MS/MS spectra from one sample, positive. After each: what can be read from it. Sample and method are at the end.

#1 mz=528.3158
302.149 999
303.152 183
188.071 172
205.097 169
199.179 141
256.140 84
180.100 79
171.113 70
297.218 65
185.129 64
Likely formula C28H41N5O5 ([M+H]+, ion C28H42N5O5+). This scan alone may not settle the call. It comes off at 294 s.
Assigned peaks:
  302.149: C16H20N3O3+
  297.218: C16H29N2O3+
  256.140: C10H18N5O3+
  205.097: C11H13N2O2+
  188.071: C11H10NO2+
  171.113: C8H15N2O2+

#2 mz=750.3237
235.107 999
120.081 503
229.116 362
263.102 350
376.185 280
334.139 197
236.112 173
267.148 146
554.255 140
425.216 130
Low-mass fragments fit 120.081 C8H10N+. It comes off at 296 s.

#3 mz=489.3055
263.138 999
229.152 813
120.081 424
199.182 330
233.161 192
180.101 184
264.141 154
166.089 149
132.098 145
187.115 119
Likely formula C26H40N4O5 ([M+H]+, ion C26H41N4O5+). This scan alone may not settle the call. It comes off at 297 s.
Assigned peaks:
  263.138: C14H19N2O3+
  233.161: C9H21N4O3+
  180.101: C10H14NO2+
  120.081: C8H10N+

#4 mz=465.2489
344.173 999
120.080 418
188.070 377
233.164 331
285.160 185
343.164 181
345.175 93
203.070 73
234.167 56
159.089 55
Likely formula C26H32N4O4 ([M+H]+, ion C26H33N4O4+). This scan alone may not settle the call. It comes off at 300 s.
Ranked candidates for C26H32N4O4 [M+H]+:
  0.23 CC(C)CC(NC(=O)C(N)Cc1ccccc1)C(=O)NC(Cc1c[nH]c2ccccc12)C(=O)O
  0.11 CC(C)CC(N)C(=O)NC(Cc1ccccc1)C(=O)NC(Cc1c[nH]c2ccccc12)C(=O)O
  0.08 CCC(C)C(NC(=O)C(N)Cc1ccccc1)C(=O)NC(Cc1c[nH]c2ccccc12)C(=O)O
  0.58 other
Assigned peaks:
  344.173: C22H22N3O+
  343.164: C19H23N2O4+
  285.160: C17H21N2O2+
  233.164: C14H21N2O+
  203.070: C12H11O3+
  188.070: C11H10NO2+
  120.080: C8H10N+

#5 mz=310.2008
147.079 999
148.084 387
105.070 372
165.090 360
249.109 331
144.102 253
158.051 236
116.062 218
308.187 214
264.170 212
Ion formula C17H28NO4+; adduct and structure open. Much of the strong signal is not assigned to this ion. It comes off at 300 s.

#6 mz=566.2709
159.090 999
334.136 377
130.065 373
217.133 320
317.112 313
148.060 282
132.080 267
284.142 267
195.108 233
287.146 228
Best ion formula, uncertain: C28H36N7O6+. It comes off at 301 s.
Assigned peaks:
  284.142: C21H18N+
  217.133: C13H17N2O+
  195.108: C5H15N4O4+
  159.090: C10H11N2+
  148.060: C5H10NO4+
  132.080: C9H10N+
  130.065: C9H8N+

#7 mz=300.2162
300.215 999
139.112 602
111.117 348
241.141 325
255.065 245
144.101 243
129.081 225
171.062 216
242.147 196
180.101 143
Best ion formula, uncertain: C16H30NO4+. It comes off at 302 s.

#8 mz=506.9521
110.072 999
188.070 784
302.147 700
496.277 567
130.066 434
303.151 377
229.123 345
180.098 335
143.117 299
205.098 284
Low-mass fragments fit 130.066 C9H8N+. It comes off at 305 s.

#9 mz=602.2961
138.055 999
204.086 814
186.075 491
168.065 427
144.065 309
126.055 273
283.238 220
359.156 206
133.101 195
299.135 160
Best ion formula, uncertain: C32H44NO10+. It comes off at 306 s.
Assigned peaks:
  359.156: C16H25NO8+•
  204.086: C8H14NO5+
  186.075: C8H12NO4+
  168.065: C8H10NO3+
  144.065: C6H10NO3+
  138.055: C7H8NO2+
  133.101: C10H13+
  126.055: C6H8NO2+

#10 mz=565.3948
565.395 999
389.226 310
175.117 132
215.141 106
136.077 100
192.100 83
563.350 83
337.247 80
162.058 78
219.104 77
Not annotated. It comes off at 308 s.

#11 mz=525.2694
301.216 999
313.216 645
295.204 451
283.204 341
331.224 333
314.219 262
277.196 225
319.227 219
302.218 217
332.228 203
Likely formula C27H40O10 ([M+H]+, ion C27H41O10+). Class: Steroids and steroid derivatives. It comes off at 314 s.
Ranked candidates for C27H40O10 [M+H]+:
  0.08 CC12CC(=O)C3C(CCC4CC(O)CCC43C)C1CCC2C(=O)COC1OC(C(=O)O)C(O)C(O)C1O
  0.07 CC12CC(=O)C3C(CCC4CC(OC5OC(C(=O)O)C(O)C(O)C5O)CCC43C)C1CCC2C(=O)CO
  0.03 CC12CCC(=O)CC1CCC1C2CCC2(C)C1CCC2(O)C(=O)COC1OC(C(=O)O)C(O)C(O)C1O (in silico)
  0.82 other
Assigned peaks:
  331.224: C21H31O3+
  319.227: C20H31O3+
  313.216: C21H29O2+
  301.216: C20H29O2+
  295.204: C21H27O+
  283.204: C20H27O+
  277.196: C21H25+

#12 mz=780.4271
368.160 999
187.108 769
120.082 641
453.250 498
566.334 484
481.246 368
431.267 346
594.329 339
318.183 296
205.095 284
Likely formula C40H57N7O9 ([M+H]+, ion C40H58N7O9+). Class: Polypeptides. It comes off at 317 s.
Assigned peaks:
  318.183: C22H24NO+
  187.108: C8H15N2O3+

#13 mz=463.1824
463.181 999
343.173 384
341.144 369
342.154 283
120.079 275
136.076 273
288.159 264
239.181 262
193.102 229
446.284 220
Best ion formula, uncertain: C24H28N2NaO6+. Class: Cinnamic acids and derivatives. This ion alone may not settle the call. It comes off at 317 s.
Assigned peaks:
  463.181: C24H28N2NaO6+ precursor
  341.144: C17H22N2NaO4+
  288.159: C17H22NO3+
  193.102: C15H13+
  136.076: C8H10NO+
  120.079: C6H11NNa+

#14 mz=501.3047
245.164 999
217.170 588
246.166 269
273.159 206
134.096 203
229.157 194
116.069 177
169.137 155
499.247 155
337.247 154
Low-mass fragments fit 134.096 C9H12N+. It comes off at 329 s.

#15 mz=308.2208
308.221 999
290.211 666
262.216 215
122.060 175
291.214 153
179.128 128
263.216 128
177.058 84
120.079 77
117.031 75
Likely formula C18H29NO3 ([M+H]+, ion C18H30NO3+). It comes off at 329 s.
Ranked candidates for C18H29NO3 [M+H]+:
  0.37 O=C(O)CC1(CN2CC3(CCCCC3)CC2=O)CCCCC1
  0.63 other
Assigned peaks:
  308.221: C18H30NO3+ precursor
  290.211: C18H28NO2+ (loss of H2O)
  262.216: C17H28NO+ (loss of CH2O2)
  122.060: C7H8NO+

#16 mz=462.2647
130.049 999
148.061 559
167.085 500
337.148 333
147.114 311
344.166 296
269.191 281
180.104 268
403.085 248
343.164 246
No annotation. It comes off at 335 s.

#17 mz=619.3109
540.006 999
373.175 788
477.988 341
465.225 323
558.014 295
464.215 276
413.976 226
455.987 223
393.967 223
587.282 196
Likely formula C34H42N4O7 ([M+H]+, ion C34H43N4O7+). Much of the strong signal is not assigned to this ion. It comes off at 338 s.

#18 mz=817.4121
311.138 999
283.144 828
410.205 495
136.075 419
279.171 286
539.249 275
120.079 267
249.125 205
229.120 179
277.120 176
Best ion formula, uncertain: C43H57N6O10+. It comes off at 340 s.
Assigned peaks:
  311.138: C18H19N2O3+
  283.144: C17H19N2O2+
  229.120: C11H13N6+
  136.075: C8H10NO+

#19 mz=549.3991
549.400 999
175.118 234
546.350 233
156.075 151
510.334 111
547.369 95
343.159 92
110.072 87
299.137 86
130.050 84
Low-mass fragments fit 130.050 C5H8NO3+. It comes off at 341 s.

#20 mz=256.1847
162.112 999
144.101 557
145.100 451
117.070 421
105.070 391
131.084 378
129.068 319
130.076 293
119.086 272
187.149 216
No confident match or formula. It comes off at 345 s.

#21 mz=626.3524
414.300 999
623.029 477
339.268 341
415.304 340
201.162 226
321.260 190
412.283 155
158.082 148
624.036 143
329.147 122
Tentatively Glycochenodeoxycholic acid 3-glucuronide, CC(CCC(=O)NCC(=O)O)C1CCC2C3C(O)CC4CC(OC5OC(C(=O)O)C(O)C(O)C5O)CCC4(C)C3CCC12C or a related isomer (C32H51NO11, [M+H]+). Class: Steroids and steroid derivatives. It comes off at 352 s.
Ranked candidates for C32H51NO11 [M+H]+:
  0.28 Glycochenodeoxycholic acid 3-glucuronide, CC(CCC(=O)NCC(=O)O)C1CCC2C3C(O)CC4CC(OC5OC(C(=O)O)C(O)C(O)C5O)CCC4(C)C3CCC12C
  0.05 CC(CCC(=O)NCC(=O)O)C1CCC2C3CCC4CC(OC5OC(C(=O)O)C(O)C(O)C5O)CCC4(C)C3CC(O)C12C (in silico)
  0.67 other
Assigned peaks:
  414.300: C26H40NO3+
  412.283: C26H38NO3+
  339.268: C24H35O+
  329.147: C15H23NO7+•
  201.162: C15H21+
  158.082: C7H12NO3+

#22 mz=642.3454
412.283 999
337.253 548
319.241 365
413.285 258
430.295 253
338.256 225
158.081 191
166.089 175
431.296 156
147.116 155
Tentatively CC(CCC(=O)NCC(=O)O)C1CCC2C3C(O)CC4CC(OC5OC(C(=O)O)C(O)C(O)C5O)CCC4(C)C3CC(O)C12C or a related isomer (C32H51NO12, [M+H]+). Class: Steroids and steroid derivatives. It comes off at 359 s.
Ranked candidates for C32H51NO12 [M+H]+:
  0.40 CC(CCC(=O)NCC(=O)O)C1CCC2C3C(O)CC4CC(OC5OC(C(=O)O)C(O)C(O)C5O)CCC4(C)C3CC(O)C12C
  0.08 CC(CCC(=O)NCC(=O)O)C1CCC2C3CCC4CC(OC5OC(C(=O)O)C(O)C(O)C5O)CC(O)C4(C)C3CC(O)C12C
  0.52 other
Assigned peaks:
  431.296: C30H39O2+
  430.295: C26H40NO4+
  412.283: C26H38NO3+
  337.253: C24H33O+
  319.241: C24H31+
  158.081: C7H12NO3+
  147.116: C11H15+

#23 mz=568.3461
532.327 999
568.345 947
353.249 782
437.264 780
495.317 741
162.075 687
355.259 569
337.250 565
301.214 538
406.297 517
No annotation. It comes off at 364 s.

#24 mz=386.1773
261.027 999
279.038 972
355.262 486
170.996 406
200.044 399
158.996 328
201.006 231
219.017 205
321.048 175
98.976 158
No annotation. It comes off at 375 s.

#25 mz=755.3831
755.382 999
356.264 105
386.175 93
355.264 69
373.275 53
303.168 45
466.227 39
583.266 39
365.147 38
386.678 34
Likely formula C36H60O15 ([M+Na]+, ion C36H60NaO15+). Class: Steroids and steroid derivatives. This ion alone may not settle the call. It comes off at 378 s.
Assigned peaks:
  755.382: C36H60NaO15+ precursor
  373.275: C24H37O3+
  355.264: C24H35O2+

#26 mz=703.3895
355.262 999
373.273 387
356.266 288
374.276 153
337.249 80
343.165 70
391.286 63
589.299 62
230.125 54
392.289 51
Likely formula C35H58O14 ([M+H]+, ion C35H59O14+). Class: Steroids and steroid derivatives. It comes off at 383 s.
Assigned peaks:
  589.299: C32H45O10+
  373.273: C24H37O3+
  355.262: C24H35O2+

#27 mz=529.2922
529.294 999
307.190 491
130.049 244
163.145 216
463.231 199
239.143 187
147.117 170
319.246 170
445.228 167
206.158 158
Low-mass fragments fit 147.117 C11H15+, 130.049 C5H8NO3+. It comes off at 402 s.

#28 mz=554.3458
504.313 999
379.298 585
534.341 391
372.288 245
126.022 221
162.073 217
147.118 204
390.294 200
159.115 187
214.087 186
Losses from the precursor: HF to 534.341. It comes off at 409 s.

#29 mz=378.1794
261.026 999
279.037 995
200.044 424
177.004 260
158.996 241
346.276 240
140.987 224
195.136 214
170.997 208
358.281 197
Unknown. It comes off at 411 s.

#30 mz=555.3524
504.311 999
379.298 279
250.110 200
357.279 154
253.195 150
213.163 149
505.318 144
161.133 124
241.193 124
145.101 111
Best ion formula, uncertain: C30H51O9+. It comes off at 413 s.

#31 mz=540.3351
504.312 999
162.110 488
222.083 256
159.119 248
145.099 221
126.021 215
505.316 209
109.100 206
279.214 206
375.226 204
Best ion formula, uncertain: C29H50NO6S+. It comes off at 416 s.

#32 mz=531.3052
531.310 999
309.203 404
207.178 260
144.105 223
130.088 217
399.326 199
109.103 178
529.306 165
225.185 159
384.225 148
Unknown. It comes off at 419 s.

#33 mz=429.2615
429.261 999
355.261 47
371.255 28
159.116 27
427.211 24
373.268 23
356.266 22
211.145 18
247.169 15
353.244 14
Best ion formula, uncertain: C24H38NaO5+. It comes off at 423 s.
Assigned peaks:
  429.261: C24H38NaO5+ precursor
  373.268: C22H38NaO3+ (loss of C2O2)
  247.169: C16H23O2+
  159.116: C12H15+

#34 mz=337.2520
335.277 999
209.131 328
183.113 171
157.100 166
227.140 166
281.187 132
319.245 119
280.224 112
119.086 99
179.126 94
Low-mass fragments fit 157.100 C12H13+, 119.086 C9H11+. It comes off at 428 s.

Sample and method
The study covers: Homo sapiens, Rattus norvegicus
Instrument: maXis
Preparation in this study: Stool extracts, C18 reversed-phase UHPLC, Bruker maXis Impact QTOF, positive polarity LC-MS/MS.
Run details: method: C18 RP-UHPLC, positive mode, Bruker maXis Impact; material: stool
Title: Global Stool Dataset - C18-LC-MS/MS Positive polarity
